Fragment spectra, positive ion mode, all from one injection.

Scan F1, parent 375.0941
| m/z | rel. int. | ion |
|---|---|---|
| 127.040 | 100 | C6H7O3+ |
| 145.051 | 13 |  |
| 231.055 | 13 |  |
| 328.154 | 12 |  |
| 121.027 | 11 | C7H5O2+ |
| 279.049 | 11 | C13H11O7+ |
| 139.037 | 10 |  |
| 192.865 | 10 |  |
| 169.053 | 9 |  |
| 261.156 | 9 |  |
| 311.041 | 9 | C13H11O9+ |
| 234.994 | 9 |  |
| 235.025 | 9 |  |
| 129.050 | 8 |  |
Best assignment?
Ion formula probably C15H19O11+. This scan alone may not settle the call. Eluted at 39 s.

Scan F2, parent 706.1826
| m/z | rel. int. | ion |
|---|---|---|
| 375.092 | 100 | C15H19O11+ |
| 127.039 | 96 | C6H7O3+ |
| 397.074 | 69 | C17H17O11+ |
| 392.120 | 28 | C15H22NO11+ |
| 337.051 | 23 |  |
| 332.098 | 17 | C13H18NO9+ |
| 315.069 | 11 | C13H15O9+ |
| 376.100 | 11 | C18H18NO8+ |
| 151.039 | 10 | C8H7O3+ |
| 389.181 | 10 | C18H29O9+ |
| 105.036 | 8 |  |
| 378.968 | 8 |  |
| 231.050 | 8 | C9H11O7+ |
| 128.044 | 7 |  |
Identity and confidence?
Ion formula probably C28H36NO20+. Another ion of the same compound would help confirm this. Eluted at 70 s.

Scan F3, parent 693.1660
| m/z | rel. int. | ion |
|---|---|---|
| 693.164 | 100 | C29H34NaO18+ precursor |
| 347.095 | 70 |  |
| 353.026 | 14 |  |
| 669.092 | 9 |  |
| 690.251 | 8 |  |
| 365.107 | 7 |  |
| 127.037 | 7 |  |
| 379.016 | 6 | C12H11O14+ |
| 689.822 | 5 |  |
| 504.041 | 5 |  |
| 505.068 | 5 |  |
| 369.019 | 5 |  |
| 429.149 | 5 | C21H26NaO8+ |
| 147.048 | 5 |  |
What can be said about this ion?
Ion formula probably C29H34NaO18+. Eluted at 135 s.

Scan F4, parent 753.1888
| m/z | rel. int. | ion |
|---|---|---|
| 303.050 | 100 | C15H11O7+ |
| 127.039 | 22 | C6H7O3+ |
| 145.050 | 17 | C6H9O4+ |
| 271.082 | 14 | C12H15O7+ |
| 304.054 | 11 |  |
| 289.088 | 7 |  |
| 433.132 | 7 | C18H25O12+ |
| 103.040 | 5 | C4H7O3+ |
| 187.062 | 5 |  |
| 85.027 | 5 | C4H5O2+ |
| 307.100 | 4 | C12H19O9+ |
| 205.068 | 4 |  |
| 229.072 | 4 |  |
| 253.069 | 3 |  |
What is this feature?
Ion C33H37O20+, likely [M+H]+ of C33H36O20; structure open. Eluted at 177 s.

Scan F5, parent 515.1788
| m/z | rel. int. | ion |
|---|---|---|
| 127.039 | 100 | C6H7O3+ |
| 513.102 | 84 |  |
| 85.029 | 40 | C4H5O2+ |
| 375.094 | 39 | C15H19O11+ |
| 337.055 | 34 | C15H13O9+ |
| 393.100 | 28 | C15H21O12+ |
| 145.049 | 25 | C6H9O4+ |
| 177.056 | 21 | C10H9O3+ |
| 291.073 | 20 | C11H15O9+ |
| 231.050 | 18 | C9H11O7+ |
| 376.089 | 16 |  |
| 229.075 | 13 |  |
| 213.041 | 13 |  |
| 259.097 | 12 | C15H15O4+ |
Identity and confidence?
Ion C23H31O13+, likely [M+H]+ of C23H30O13; structure open. Eluted at 185 s.

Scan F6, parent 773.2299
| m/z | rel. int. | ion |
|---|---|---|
| 309.098 | 100 | C15H17O7+ |
| 163.040 | 64 | C9H7O3+ |
| 310.101 | 18 |  |
| 303.086 | 15 | C16H15O6+ |
| 203.071 | 8 | C12H11O3+ |
| 273.078 | 7 | C15H13O5+ |
| 164.043 | 6 |  |
| 291.085 | 6 | C15H15O6+ |
| 177.056 | 4 | C10H9O3+ |
| 135.044 | 4 | C8H7O2+ |
| 111.044 | 4 | C6H7O2+ |
| 247.092 | 4 |  |
| 304.089 | 4 |  |
| 465.135 | 4 | C22H25O11+ |
Annotation?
[M+H]+ of C37H40O18; a weak lead is COc1ccc(C2CC(=O)c3c(O)cc(OC4OC(COC5OC(C)C(O)C(O)C5O)C(O)C(OC(=O)C=Cc5ccc(O)c(O)c5)C4O)cc3O2)cc1O or something close to it. Eluted at 221 s.

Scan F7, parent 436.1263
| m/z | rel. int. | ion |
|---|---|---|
| 105.034 | 100 | C7H5O+ |
| 279.053 | 38 |  |
| 401.106 | 23 |  |
| 106.038 | 14 |  |
| 297.055 | 14 |  |
| 368.961 | 13 |  |
| 233.058 | 11 | C16H9O2+ |
| 235.887 | 11 |  |
| 390.114 | 11 |  |
| 177.022 | 11 |  |
| 292.029 | 11 | C9H10NO10+ |
| 434.181 | 11 |  |
| 230.058 | 10 |  |
| 383.100 | 10 |  |
What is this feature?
Ion C20H22NO10+, likely [M+NH4]+ of C20H18O10; structure open. Class: Organooxygen compounds. This scan alone may not settle the call. Eluted at 230 s.
Structure candidates for C20H18O10 [M+NH4]+, most likely first: O=C(OC(C(=O)O)C(O)C(O)C(OC(=O)c1ccccc1)C(=O)O)c1ccccc1 (in silico) (0.12); O=C(OC(C(=O)O)C(O)C(OC(=O)c1ccccc1)C(O)C(=O)O)c1ccccc1 (in silico) (0.03); not listed (0.85)

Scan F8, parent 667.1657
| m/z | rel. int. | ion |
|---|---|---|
| 177.055 | 100 | C10H9O3+ |
| 145.027 | 17 | C9H5O2+ |
| 178.055 | 14 |  |
Best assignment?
Ion formula probably C33H31O15+. Eluted at 262 s.

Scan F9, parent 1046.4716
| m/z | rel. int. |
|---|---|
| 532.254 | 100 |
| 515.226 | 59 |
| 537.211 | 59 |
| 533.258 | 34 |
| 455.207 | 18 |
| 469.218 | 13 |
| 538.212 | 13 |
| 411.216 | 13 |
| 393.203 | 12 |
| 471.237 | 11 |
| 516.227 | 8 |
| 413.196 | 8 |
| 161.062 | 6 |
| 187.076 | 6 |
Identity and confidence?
Ion formula probably C53H64N11O12+. Some main peaks are unassigned, so the spectrum may be mixed. Eluted at 320 s.

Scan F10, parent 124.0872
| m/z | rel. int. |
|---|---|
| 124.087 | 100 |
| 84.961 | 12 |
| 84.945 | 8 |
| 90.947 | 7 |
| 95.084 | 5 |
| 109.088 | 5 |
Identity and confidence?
Ion formula probably C6H10N3+. Eluted at 372 s.

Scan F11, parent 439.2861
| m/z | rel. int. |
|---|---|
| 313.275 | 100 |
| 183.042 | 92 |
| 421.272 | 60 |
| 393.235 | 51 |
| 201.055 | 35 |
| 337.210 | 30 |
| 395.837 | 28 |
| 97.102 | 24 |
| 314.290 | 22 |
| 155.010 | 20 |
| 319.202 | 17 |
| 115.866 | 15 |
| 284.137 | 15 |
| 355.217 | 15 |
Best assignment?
Ion formula probably C21H44O7P+. This scan alone may not settle the call. Eluted at 525 s.

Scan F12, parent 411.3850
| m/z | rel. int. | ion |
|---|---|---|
| 109.102 | 100 | C8H13+ |
| 288.851 | 12 |  |
| 161.045 | 9 |  |
| 267.261 | 8 |  |
| 327.144 | 7 |  |
| 309.159 | 6 |  |
| 380.997 | 6 |  |
| 193.883 | 6 |  |
| 300.278 | 6 |  |
| 392.317 | 6 |  |
| 373.773 | 5 |  |
| 127.089 | 5 |  |
| 183.116 | 4 |  |
| 409.152 | 4 |  |
Annotation?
Ion C26H51O3+, likely [M+H]+ of C26H50O3; structure open. This scan alone may not settle the call. Eluted at 686 s.

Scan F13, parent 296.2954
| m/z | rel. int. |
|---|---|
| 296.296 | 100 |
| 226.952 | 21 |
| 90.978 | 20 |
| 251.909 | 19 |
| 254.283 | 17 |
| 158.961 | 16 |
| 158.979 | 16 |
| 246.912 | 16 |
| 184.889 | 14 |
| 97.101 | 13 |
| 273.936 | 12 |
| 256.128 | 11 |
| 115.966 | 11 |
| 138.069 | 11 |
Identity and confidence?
Fragments with one fitting formula: 97.101 C7H13+. Eluted at 751 s.

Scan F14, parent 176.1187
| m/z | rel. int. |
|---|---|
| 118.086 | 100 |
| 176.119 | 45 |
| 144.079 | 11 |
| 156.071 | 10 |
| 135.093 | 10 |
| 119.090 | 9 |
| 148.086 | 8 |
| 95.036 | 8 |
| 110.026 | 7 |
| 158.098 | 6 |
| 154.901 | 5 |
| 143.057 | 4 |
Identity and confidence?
Ion formula probably C10H14N3+. This scan alone may not settle the call. Eluted at 877 s.

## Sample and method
Sample origin: Citrus sinensis
Mass spectrometer: maXis 4G
Preparation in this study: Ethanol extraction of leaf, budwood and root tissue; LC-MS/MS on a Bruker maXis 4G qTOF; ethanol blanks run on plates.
Run details: health: Sick; strain: Valencia scion; genotype: rootstock Swingle; disease rating: 4.5; material: Budwood; setting: orchard grove; extract: ethanol
Data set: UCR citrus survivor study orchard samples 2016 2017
